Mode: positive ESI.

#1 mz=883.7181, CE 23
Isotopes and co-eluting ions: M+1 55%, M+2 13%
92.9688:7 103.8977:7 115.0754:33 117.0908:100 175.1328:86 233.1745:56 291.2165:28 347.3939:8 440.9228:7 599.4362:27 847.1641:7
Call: No confident formula. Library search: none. Retention time: 5.7 min.

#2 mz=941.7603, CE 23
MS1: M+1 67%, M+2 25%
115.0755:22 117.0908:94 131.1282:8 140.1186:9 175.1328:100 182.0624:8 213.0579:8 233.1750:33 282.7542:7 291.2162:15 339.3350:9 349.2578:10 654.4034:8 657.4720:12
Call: No confident formula. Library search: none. Retention time: 5.8 min.

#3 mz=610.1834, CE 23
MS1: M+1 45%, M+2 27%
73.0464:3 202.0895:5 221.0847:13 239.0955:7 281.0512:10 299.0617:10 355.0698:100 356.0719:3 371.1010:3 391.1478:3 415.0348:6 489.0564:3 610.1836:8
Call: Reads as siloxane background ion. Retention time: 5.7 min.

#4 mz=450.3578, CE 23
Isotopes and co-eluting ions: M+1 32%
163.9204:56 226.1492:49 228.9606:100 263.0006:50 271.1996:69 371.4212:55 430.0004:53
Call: Tentative composition C27H48NO4+. This scan alone may not settle the call. Some main peaks are unassigned, so the spectrum may be mixed. Retention time: 5.7 min.

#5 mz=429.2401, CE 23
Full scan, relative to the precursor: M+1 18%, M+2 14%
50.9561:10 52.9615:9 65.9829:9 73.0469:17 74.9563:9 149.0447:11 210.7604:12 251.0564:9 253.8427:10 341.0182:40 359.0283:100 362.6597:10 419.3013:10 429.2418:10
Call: Reads as siloxane background ion. Retention time: 5.8 min.

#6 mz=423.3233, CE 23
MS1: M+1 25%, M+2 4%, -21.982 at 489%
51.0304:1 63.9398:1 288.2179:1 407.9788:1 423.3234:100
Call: The ion is C27H44NaO2+. This ion alone may not settle the call. Retention time: 5.8 min.

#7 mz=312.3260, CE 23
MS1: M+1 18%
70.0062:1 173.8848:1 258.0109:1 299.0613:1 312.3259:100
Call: Tentative composition C20H42NO+. Retention time: 5.8 min.

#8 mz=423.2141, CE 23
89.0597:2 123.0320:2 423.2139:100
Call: Tentative composition C24H32NaO5+. This ion alone may not settle the call. The spectrum may be mixed. Retention time: 5.8 min.

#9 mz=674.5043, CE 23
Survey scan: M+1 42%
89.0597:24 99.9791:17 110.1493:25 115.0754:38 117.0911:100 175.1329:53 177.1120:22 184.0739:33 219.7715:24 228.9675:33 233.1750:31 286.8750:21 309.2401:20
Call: No confident formula. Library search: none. Retention time: 5.8 min.

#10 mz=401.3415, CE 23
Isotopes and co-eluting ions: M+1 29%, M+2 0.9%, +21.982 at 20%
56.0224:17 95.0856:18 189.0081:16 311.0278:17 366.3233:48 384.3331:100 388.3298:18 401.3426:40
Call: The ion is C27H45O2+. This scan alone may not settle the call. Some main peaks are unassigned, so the spectrum may be mixed. Retention time: 5.8 min.

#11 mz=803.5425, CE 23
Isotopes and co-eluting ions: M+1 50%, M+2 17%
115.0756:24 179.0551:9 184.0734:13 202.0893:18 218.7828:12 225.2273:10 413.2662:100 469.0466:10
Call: Tentative composition C48H76NaO8+. Retention time: 5.8 min.
Peak formulas, by exact mass: 115.0756: C6H11O2+; 179.0551: C6H11O6+; 184.0734: C9H12O4+•; 413.2662: C24H38NaO4+

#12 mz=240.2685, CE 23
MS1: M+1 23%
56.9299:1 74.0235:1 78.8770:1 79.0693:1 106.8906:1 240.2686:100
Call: The ion is C16H34N+. This scan alone may not settle the call. Retention time: 5.8 min.

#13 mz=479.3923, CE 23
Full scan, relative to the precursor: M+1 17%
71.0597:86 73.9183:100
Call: Tentative composition C29H52NO4+. The selected precursor is its M+1 isotope peak. Retention time: 5.7 min.

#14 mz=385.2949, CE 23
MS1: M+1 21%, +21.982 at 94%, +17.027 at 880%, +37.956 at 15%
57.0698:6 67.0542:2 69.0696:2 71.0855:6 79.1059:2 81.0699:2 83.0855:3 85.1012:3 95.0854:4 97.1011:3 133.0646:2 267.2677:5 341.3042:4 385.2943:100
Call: Tentative composition C22H41O5+. This spectrum alone may not be enough to confirm it. Retention time: 5.7 min.
Chance of each structure: Span 40, CCCCCCCCCCCCCCCC(=O)OCC(O)C1OCC(O)C1O as [M+H-H2O]+ (0.40); CCCCCCCCCCCCCCCC(=O)OC1COC2C(O)COC12 as [M+H]+ (0.11); something else (0.49)
Peak formulas, by exact mass: 57.0698: C4H9+; 67.0542: C5H7+; 69.0696: C5H9+; 71.0855: C5H11+; 81.0699: C6H9+; 83.0855: C6H11+; 85.1012: C6H13+; 95.0854: C7H11+; 97.1011: C7H13+; 133.0646: C9H9O+; 267.2677: C18H35O+ loss of C4H6O4; 341.3042: C21H41O3+ loss of CO2; 385.2943: C22H41O5+ (precursor)

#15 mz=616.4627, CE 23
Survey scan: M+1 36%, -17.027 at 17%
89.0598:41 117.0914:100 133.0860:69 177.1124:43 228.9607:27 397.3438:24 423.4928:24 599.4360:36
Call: [M+NH4]+ of C30H62O11; a weak lead is CCCCCCCCCCOCCOCCOCCOCCOCCOCCOCCOCCOCCOCCO or something close to it. Retention time: 5.8 min.
Chance of each structure for C30H62O11 [M+NH4]+: CCCCCCCCCCOCCOCCOCCOCCOCCOCCOCCOCCOCCOCCO (0.20); something else (0.80)
Peak formulas, by exact mass: 89.0598: C4H9O2+; 117.0914: C6H13O2+; 133.0860: C6H13O3+; 177.1124: C8H17O4+; 599.4360: C30H63O11+ loss of NH3

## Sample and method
Sample origin: Homo sapiens
Instrument: Thermo Orbitrap Exploris 240
This injection: treatment: mock infection; strain: HFF-hTERT fibroblasts; material: cultured fibroblast cells; time: 24 hours post infection; chromatography: Reversed phase; Phenomenex Kinetex C18 (100 x 2.1mm,2.6um)
Title: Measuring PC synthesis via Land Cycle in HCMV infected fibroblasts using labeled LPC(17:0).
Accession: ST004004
